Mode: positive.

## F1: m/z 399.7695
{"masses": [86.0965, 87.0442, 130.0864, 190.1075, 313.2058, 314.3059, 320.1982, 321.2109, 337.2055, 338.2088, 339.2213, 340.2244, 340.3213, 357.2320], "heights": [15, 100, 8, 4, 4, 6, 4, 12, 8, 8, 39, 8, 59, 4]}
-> By mass alone: 130.0864 C6H12NO2+, 87.0442 C4H7O2+, 86.0965 C5H12N+.

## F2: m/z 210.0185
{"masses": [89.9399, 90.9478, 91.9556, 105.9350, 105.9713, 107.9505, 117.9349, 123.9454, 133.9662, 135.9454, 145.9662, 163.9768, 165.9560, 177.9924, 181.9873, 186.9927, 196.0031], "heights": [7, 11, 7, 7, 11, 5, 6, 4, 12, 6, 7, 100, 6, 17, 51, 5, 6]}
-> Likely inorganic or metal-containing ion.

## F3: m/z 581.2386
{"masses": [241.0972, 251.1180, 253.0973, 258.1142, 283.1079, 295.1082, 297.1235, 402.1825, 446.1706, 463.2131, 519.2382, 522.2266, 527.2275, 537.2495, 563.2283, 581.2400], "heights": [14, 10, 100, 4, 60, 100, 61, 18, 8, 23, 8, 40, 9, 63, 10, 71], "label": ["C14H13N2O2+", "C16H15N2O+", "C15H13N2O2+", "", "C16H15N2O3+", "C17H15N2O3+", "C17H17N2O3+", "C24H24N3O3+", "C25H24N3O5+", "", "C32H31N4O3+ loss of CH2O3", "", "C30H31N4O5+ loss of C3H2O", "C32H33N4O4+ loss of CO2", "C33H31N4O5+ loss of H2O", "precursor"]}
-> Likely formula C33H32N4O6 ([M+H]+, ion C33H33N4O6+). Class: Tetrapyrroles and derivatives.
Chance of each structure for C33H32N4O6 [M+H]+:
- 7% C#CC1=C(C)C(=O)NC1=Cc1[nH]c(C=C2N=C(C=C3NC(=O)C(C=C)=C3C)C(C)=C2CCC(=O)O)c(CCC(=O)O)c1C (in silico)
- 3% C=CC1=C(C)C(=Cc2[nH]c(C=C3NC(=O)C(C=CC(=O)O)=C3C)c(C)c2C=C)N=C1C=C1NC(=O)C(CCC(=O)O)=C1C (in silico)
- 90% not listed

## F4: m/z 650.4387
{"masses": [184.0735], "heights": [100], "label": ["C5H15NO4P+"]}
-> A weak lead: PC 25:1;O, C33H64NO9P, [M+H]+.

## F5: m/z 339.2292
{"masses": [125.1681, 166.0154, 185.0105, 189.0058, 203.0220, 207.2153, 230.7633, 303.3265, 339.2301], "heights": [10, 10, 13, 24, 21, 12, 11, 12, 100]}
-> Ion formula C21H32NaO2+; adduct and structure open. Another ion of the same compound would help confirm this.

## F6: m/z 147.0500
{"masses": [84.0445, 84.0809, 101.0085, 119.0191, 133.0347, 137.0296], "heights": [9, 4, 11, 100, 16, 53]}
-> Losses from the precursor: C2H4 to 119.0191, C2H6O to 101.0085.

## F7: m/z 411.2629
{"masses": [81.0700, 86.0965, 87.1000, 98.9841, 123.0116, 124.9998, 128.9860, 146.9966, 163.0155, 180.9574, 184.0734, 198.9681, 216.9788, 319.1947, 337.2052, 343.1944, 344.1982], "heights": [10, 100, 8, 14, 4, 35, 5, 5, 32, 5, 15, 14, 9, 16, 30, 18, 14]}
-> By mass alone: 86.0965 C5H12N+, 81.0700 C6H9+.

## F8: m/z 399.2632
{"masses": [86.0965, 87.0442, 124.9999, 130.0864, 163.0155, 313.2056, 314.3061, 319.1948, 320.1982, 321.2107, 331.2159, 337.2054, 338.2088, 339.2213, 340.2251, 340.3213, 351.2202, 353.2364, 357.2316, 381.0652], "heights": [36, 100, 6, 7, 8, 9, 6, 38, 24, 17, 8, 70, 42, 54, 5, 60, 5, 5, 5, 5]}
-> By mass alone: 130.0864 C6H12NO2+, 87.0442 C4H7O2+, 86.0965 C5H12N+.

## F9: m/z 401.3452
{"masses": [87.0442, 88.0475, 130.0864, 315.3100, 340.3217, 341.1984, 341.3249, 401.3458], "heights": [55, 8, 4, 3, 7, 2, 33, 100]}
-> Ion formula C23H46NO4+; adduct and structure open. The selected precursor is its M+1 isotope peak.

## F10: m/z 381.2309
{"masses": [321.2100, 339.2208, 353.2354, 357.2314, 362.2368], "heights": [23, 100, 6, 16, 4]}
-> Losses from the precursor: C2H2O to 339.2208, C2H4O2 to 321.2100.

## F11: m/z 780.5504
{"masses": [86.0965, 146.9819, 465.2381, 575.5038, 576.5072, 597.4857, 598.4892, 721.4781, 722.4818, 780.5516], "heights": [25, 95, 5, 31, 6, 100, 18, 34, 7, 16], "label": ["C5H12N+", "C2H5NaO4P+", "C23H39NaO6P+", "", "", "", "", "C39H71NaO8P+ loss of C3H9N", "", "precursor"]}
-> A weak lead: PC 34:2, C42H80NO8P, [M+Na]+.

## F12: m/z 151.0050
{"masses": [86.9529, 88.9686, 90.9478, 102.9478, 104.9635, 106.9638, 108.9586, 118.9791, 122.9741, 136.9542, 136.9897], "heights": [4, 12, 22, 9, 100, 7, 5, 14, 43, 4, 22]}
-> Likely inorganic or metal-containing ion.

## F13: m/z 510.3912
{"masses": [104.1070, 184.0733, 510.3918], "heights": [100, 11, 33], "label": ["C5H14NO+", "C5H15NO4P+", "precursor"]}
-> Likely the lipid LPC O-18:0 (C26H56NO6P, [M+H]+).

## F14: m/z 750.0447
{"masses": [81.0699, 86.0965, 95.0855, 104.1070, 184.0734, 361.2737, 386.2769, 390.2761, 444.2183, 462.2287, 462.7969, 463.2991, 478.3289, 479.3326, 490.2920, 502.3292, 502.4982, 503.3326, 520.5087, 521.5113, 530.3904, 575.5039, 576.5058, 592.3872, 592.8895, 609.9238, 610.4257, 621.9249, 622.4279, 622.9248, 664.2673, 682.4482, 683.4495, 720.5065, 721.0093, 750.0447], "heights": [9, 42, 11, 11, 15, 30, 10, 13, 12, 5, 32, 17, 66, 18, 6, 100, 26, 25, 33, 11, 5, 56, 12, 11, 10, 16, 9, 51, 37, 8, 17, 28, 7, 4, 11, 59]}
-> By mass alone: 104.1070 C5H14NO+, 95.0855 C7H11+, 86.0965 C5H12N+, 81.0699 C6H9+.

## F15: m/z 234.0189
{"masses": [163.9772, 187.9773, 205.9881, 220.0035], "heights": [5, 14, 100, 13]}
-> Likely inorganic or metal-containing ion.

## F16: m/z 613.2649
{"masses": [251.1180, 253.0975, 257.1284, 283.1081, 295.1078, 297.1234, 312.1106, 327.1342, 402.1807, 430.1759, 463.2119, 522.2258, 537.2498, 553.2428, 563.2295, 581.2394, 613.2671], "heights": [6, 32, 9, 17, 65, 33, 26, 68, 8, 7, 8, 26, 51, 5, 8, 100, 16], "label": ["C16H15N2O+", "C15H13N2O2+", "C15H17N2O2+", "C16H15N2O3+", "C17H15N2O3+", "C17H17N2O3+", "C17H16N2O4+•", "C18H19N2O4+", "C24H24N3O3+", "C25H24N3O4+", "", "", "C32H33N4O4+ loss of C2H4O3", "C32H33N4O5+ loss of C2H4O2", "C33H31N4O5+ loss of CH6O2", "C33H33N4O6+ loss of CH4O", "precursor"]}
-> Likely formula C34H36N4O7 ([M+H]+, ion C34H37N4O7+). Class: Tetrapyrroles and derivatives.
